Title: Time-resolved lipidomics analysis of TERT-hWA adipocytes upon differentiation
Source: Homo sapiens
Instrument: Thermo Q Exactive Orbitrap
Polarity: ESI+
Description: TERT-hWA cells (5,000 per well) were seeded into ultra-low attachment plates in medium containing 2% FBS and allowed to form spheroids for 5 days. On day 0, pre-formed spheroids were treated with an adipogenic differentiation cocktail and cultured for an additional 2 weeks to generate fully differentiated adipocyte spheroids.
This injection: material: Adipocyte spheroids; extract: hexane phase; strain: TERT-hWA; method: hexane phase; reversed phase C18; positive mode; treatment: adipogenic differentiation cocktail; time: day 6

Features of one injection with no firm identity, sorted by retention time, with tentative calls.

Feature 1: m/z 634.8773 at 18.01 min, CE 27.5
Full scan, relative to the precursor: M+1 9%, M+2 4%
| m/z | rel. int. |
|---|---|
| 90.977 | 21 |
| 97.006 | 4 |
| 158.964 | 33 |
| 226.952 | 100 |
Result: Reads as inorganic or metal-containing ion.

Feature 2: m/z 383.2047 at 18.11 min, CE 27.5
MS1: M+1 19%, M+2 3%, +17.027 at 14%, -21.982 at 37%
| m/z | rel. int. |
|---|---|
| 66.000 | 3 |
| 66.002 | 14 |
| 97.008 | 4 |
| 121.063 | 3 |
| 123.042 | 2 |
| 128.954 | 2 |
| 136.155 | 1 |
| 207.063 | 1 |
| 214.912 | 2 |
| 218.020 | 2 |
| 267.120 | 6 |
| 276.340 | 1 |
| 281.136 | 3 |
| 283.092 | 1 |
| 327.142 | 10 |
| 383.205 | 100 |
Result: Tentative composition C18H32NaO7+.

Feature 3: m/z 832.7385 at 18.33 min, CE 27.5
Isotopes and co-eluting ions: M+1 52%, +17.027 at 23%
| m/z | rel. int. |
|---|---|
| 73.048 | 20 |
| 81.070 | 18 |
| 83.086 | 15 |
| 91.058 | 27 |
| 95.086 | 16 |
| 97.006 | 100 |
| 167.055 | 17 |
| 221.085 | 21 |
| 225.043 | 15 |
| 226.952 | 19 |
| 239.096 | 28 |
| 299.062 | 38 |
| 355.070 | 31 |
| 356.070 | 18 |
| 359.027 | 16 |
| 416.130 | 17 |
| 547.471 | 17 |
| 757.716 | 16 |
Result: Tentative composition C52H98NO6+. This scan alone may not settle the call. Much of the strong signal is not assigned to this ion.

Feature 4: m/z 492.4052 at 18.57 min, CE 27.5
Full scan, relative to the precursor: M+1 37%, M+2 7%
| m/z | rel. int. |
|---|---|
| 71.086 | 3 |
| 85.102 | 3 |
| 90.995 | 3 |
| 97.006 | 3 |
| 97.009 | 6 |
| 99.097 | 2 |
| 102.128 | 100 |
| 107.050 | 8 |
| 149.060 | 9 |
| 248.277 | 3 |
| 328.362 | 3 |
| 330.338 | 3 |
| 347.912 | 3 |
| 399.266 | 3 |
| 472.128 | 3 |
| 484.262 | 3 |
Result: Tentative composition C30H54NO4+.
Peak formulas, by exact mass: 149.060 C9H9O2+ | 107.050 C7H7O+

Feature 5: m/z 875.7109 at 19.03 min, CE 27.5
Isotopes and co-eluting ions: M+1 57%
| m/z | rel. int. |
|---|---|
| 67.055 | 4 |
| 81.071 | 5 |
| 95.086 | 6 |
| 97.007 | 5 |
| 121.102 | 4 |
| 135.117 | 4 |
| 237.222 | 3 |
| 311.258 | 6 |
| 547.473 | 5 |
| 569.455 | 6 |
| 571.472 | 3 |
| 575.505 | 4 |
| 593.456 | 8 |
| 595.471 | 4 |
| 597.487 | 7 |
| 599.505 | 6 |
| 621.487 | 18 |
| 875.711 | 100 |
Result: Ion C55H96NaO6+, likely [M+Na]+ of C55H96O6; structure open. Class: Glycerolipids. This scan alone may not settle the call.
Peak formulas, by exact mass: 875.711 C55H96NaO6+ (precursor) | 621.487 C39H66NaO4+ | 597.487 C37H66NaO4+ | 595.471 C37H64NaO4+ | 593.456 C37H62NaO4+ | 575.505 C37H67O4+ | 571.472 C35H64NaO4+ | 569.455 C35H62NaO4+ | 311.258 C19H35O3+ | 237.222 C16H29O+ | 135.117 C10H15+ | 121.102 C9H13+ | 95.086 C7H11+ | 81.071 C6H9+ | 67.055 C5H7+

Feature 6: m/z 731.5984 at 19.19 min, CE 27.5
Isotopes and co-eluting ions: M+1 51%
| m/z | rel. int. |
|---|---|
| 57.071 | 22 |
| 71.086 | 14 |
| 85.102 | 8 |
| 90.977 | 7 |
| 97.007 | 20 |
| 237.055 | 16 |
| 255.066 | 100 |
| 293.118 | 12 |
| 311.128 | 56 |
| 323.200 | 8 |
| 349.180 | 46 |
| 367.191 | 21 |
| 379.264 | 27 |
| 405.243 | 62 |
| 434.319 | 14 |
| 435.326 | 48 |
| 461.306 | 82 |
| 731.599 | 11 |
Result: Tentative formulas, best first: C49H79O4+ 0.73. If right, neutral C49H78O4, [M+H]+. Assuming C49H79O4+: fragment formulas: 461.306 C31H41O3+, 435.326 C30H43O2+, 405.243 C27H33O3+, 379.264 C26H35O2+, 367.191 C23H27O4+, 349.180 C23H25O3+, 311.128 C19H19O4+, 293.118 C19H17O3+, 255.066 C15H11O4+, 237.055 C15H9O3+, 85.102 C6H13+, 71.086 C5H11+, 57.071 C4H9+. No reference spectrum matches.

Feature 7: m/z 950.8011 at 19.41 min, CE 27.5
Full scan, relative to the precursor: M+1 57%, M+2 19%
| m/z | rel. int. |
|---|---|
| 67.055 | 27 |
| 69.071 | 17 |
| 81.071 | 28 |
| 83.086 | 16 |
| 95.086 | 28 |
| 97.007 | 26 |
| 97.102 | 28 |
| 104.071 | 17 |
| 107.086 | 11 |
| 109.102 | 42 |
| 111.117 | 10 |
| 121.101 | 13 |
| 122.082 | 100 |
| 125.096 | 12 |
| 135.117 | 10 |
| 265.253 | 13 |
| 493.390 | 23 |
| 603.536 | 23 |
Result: Small ions: 135.117 C10H15+, 125.096 C8H13O+, 122.082 C4H12NO3+, 121.101 C9H13+, 111.117 C8H15+, 109.102 C8H13+, 107.086 C8H11+, 104.071 C4H10NO2+, 97.102 C7H13+, 95.086 C7H11+, 83.086 C6H11+, 81.071 C6H9+. No confident formula. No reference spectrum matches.

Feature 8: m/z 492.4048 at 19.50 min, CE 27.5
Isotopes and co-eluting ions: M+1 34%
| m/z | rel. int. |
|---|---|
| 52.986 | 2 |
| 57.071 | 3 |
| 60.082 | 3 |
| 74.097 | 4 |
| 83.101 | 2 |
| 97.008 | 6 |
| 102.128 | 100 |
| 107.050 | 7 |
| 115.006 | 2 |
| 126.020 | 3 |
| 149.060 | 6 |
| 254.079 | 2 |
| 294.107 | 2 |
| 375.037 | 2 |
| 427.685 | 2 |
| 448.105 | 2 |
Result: Tentative composition C30H54NO4+.
Peak formulas, by exact mass: 149.060 C9H9O2+ | 107.050 C7H7O+

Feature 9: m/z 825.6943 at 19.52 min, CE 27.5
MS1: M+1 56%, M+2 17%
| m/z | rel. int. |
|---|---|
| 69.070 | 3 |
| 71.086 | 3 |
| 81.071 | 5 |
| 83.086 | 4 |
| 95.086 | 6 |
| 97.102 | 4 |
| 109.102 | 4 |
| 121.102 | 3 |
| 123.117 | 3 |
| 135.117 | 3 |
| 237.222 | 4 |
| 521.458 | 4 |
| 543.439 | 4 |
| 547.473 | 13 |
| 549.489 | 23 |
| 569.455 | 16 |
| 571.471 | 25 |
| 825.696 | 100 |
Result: Tentative composition C51H94NaO6+.
Peak formulas, by exact mass: 825.696 C51H94NaO6+ (precursor) | 571.471 C35H64NaO4+ | 569.455 C35H62NaO4+ | 543.439 C33H60NaO4+ | 237.222 C16H29O+ | 135.117 C10H15+ | 123.117 C9H15+ | 121.102 C9H13+ | 109.102 C8H13+ | 97.102 C7H13+ | 95.086 C7H11+ | 83.086 C6H11+ | 81.071 C6H9+ | 71.086 C5H11+ | 69.070 C5H9+

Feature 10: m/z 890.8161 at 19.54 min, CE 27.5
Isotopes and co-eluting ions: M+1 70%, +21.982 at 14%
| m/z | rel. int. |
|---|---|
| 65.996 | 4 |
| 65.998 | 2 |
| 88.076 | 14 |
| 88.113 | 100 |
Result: Tentative composition C56H108NO6+. Class: Glycerolipids.

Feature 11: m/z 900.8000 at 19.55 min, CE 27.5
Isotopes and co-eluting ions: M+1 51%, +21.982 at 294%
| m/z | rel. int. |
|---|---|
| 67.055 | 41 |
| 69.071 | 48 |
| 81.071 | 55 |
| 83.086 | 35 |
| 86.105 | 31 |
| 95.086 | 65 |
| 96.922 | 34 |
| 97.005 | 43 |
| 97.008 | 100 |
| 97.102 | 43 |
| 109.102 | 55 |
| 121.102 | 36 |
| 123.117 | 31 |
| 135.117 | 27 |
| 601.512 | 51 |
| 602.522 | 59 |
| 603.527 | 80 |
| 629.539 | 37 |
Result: Tentative composition C55H107NNaO6+. This ion alone may not settle the call.
Peak formulas, by exact mass: 135.117 C10H15+ | 123.117 C9H15+ | 121.102 C9H13+ | 109.102 C8H13+ | 97.102 C7H13+ | 95.086 C7H11+ | 83.086 C6H11+ | 81.071 C6H9+ | 69.071 C5H9+ | 67.055 C5H7+

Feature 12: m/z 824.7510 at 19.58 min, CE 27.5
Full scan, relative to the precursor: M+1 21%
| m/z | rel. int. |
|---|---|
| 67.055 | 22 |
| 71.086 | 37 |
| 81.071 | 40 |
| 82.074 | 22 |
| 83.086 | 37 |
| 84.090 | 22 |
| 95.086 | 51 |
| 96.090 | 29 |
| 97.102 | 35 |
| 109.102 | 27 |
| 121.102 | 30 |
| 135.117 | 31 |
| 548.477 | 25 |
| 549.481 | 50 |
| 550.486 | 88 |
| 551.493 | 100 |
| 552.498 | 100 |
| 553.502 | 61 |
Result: Small ions: 135.117 C10H15+, 121.102 C9H13+, 109.102 C8H13+, 97.102 C7H13+, 95.086 C7H11+, 83.086 C6H11+, 81.071 C6H9+. No confident formula. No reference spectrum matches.

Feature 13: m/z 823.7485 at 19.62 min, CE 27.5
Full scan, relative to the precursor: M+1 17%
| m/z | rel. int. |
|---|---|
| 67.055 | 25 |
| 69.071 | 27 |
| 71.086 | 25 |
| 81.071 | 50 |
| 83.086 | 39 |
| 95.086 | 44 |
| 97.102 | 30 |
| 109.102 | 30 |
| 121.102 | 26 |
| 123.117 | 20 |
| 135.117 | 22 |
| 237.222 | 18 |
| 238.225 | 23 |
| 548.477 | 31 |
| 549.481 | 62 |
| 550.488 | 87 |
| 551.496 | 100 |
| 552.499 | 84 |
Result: Small ions: 135.117 C10H15+, 123.117 C9H15+, 121.102 C9H13+, 109.102 C8H13+, 97.102 C7H13+, 95.086 C7H11+, 83.086 C6H11+, 81.071 C6H9+. No confident formula. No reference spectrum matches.

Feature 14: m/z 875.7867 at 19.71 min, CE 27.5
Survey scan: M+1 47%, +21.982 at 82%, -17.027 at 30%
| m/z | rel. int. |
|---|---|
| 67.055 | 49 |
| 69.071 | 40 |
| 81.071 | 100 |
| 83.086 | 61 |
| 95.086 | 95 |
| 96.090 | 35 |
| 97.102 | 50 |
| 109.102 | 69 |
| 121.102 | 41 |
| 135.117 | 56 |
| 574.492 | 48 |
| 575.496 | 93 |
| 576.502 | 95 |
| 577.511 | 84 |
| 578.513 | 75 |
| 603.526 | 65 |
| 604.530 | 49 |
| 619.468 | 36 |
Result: Small ions: 135.117 C10H15+, 121.102 C9H13+, 109.102 C8H13+, 97.102 C7H13+, 95.086 C7H11+, 83.086 C6H11+, 81.071 C6H9+, 69.071 C5H9+. No confident formula. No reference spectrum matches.

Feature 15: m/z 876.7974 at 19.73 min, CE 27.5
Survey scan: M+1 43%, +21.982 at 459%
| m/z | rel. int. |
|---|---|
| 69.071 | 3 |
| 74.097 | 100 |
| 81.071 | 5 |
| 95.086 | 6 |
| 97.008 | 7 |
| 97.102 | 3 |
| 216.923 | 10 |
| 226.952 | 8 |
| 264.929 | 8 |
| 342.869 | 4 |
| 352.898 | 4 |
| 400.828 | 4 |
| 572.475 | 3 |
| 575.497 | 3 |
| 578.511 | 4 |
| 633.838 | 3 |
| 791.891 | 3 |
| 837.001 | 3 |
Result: Small ions: 95.086 C7H11+, 81.071 C6H9+, 74.097 C4H12N+. No confident formula. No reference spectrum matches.

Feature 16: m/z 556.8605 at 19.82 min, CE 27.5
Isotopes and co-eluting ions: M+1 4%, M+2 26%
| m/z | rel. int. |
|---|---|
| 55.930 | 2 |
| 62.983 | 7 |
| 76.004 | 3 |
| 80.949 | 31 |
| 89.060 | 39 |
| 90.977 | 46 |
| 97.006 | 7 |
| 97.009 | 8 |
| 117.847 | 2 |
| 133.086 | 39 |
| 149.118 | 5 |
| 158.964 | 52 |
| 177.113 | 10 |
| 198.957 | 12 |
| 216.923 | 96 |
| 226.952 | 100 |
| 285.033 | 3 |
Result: Reads as inorganic or metal-containing ion.

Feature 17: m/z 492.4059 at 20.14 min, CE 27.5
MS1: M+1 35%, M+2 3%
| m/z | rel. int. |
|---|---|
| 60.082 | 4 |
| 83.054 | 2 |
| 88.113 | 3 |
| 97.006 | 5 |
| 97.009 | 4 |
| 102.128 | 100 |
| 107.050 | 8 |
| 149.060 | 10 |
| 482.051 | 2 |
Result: Tentative composition C30H54NO4+.
Peak formulas, by exact mass: 149.060 C9H9O2+ | 107.050 C7H7O+

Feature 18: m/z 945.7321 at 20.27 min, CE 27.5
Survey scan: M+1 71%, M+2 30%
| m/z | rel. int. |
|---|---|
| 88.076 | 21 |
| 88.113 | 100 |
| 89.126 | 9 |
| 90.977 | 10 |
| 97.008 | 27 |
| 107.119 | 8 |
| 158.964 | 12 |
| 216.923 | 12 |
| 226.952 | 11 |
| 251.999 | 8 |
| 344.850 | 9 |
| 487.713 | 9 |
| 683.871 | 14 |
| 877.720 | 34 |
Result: The ion is C59H102KO6+. This ion alone may not settle the call. Much of the strong signal is not assigned to this ion.

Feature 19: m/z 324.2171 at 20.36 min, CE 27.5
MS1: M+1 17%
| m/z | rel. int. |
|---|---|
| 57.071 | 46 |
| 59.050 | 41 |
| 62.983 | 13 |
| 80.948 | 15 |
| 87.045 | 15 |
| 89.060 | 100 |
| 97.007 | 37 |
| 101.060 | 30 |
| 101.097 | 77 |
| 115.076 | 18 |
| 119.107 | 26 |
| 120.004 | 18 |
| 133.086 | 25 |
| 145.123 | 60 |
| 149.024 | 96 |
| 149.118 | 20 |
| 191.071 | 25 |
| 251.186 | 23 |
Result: [M+NH4]+ of C18H26O4; a weak lead is Dipentyl phthalate, CCCCCOC(=O)c1ccccc1C(=O)OCCCCC or something close to it.
Peak formulas, by exact mass: 149.118 C7H17O3+ | 149.024 C8H5O3+ | 145.123 C8H17O2+ | 119.107 C6H15O2+ | 115.076 C6H11O2+ | 101.097 C6H13O+ | 101.060 C5H9O2+ | 87.045 C4H7O2+ | 59.050 C3H7O+ | 57.071 C4H9+

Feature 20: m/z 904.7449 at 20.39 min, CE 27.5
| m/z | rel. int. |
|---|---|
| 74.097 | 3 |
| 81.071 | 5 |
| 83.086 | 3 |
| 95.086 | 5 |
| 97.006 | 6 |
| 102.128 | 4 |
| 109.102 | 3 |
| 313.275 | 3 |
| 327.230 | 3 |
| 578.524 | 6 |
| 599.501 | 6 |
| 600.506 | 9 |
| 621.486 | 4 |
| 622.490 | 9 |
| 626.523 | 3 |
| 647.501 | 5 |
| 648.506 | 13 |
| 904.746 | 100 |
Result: The ion is C57H100NaO6+. The selected precursor is its M+1 isotope peak. The spectrum may be mixed.

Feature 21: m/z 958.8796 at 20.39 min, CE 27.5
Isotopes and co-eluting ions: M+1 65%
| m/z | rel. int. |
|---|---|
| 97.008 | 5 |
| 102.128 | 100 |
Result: Tentative composition C61H116NO6+. This scan alone may not settle the call.

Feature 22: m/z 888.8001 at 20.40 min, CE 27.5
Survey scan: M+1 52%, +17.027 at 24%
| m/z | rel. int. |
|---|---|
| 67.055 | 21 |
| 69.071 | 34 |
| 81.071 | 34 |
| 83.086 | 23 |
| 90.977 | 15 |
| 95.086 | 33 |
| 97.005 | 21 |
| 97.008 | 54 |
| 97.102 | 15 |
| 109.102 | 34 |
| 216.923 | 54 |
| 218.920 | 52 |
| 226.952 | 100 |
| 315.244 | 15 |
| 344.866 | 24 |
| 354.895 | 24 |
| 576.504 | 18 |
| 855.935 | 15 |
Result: The ion is C56H106NO6+. This scan alone may not settle the call. Much of the strong signal is not assigned to this ion.

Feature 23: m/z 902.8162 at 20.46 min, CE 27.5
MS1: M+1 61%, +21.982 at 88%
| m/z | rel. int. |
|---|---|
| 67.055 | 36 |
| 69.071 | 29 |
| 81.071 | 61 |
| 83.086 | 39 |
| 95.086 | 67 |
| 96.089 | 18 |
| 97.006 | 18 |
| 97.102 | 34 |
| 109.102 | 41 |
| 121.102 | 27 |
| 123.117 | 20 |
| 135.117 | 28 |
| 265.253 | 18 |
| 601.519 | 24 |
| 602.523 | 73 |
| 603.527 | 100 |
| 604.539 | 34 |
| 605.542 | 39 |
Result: The ion is C57H108NO6+. Class: Glycerolipids.
Peak formulas, by exact mass: 601.519 C39H69O4+ | 265.253 C18H33O+ | 135.117 C10H15+ | 123.117 C9H15+ | 121.102 C9H13+ | 109.102 C8H13+ | 97.102 C7H13+ | 95.086 C7H11+ | 83.086 C6H11+ | 81.071 C6H9+ | 69.071 C5H9+ | 67.055 C5H7+

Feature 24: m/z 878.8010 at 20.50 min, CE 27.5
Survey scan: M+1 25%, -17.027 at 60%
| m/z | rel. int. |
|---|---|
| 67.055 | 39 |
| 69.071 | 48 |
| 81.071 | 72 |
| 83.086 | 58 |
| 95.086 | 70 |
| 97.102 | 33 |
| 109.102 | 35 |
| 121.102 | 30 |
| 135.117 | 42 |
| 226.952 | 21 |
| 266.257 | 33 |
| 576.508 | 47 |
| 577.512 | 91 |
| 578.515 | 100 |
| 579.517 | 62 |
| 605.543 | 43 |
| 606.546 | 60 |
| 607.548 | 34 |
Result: Small ions: 135.117 C10H15+, 121.102 C9H13+, 109.102 C8H13+, 97.102 C7H13+, 95.086 C7H11+, 83.086 C6H11+, 81.071 C6H9+. No confident formula. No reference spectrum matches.

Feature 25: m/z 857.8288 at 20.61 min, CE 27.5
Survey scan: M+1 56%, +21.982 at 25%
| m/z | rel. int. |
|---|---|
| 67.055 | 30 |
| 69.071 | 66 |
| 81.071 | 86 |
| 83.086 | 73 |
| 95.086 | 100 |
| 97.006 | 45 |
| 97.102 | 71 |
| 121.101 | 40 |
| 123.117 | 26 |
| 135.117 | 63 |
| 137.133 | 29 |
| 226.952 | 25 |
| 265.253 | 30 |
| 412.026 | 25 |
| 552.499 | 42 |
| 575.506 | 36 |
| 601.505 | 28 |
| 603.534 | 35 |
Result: Small ions: 137.133 C10H17+, 135.117 C10H15+, 123.117 C9H15+, 121.101 C9H13+, 97.102 C7H13+, 95.086 C7H11+, 83.086 C6H11+, 81.071 C6H9+, 69.071 C5H9+. No confident formula. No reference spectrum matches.
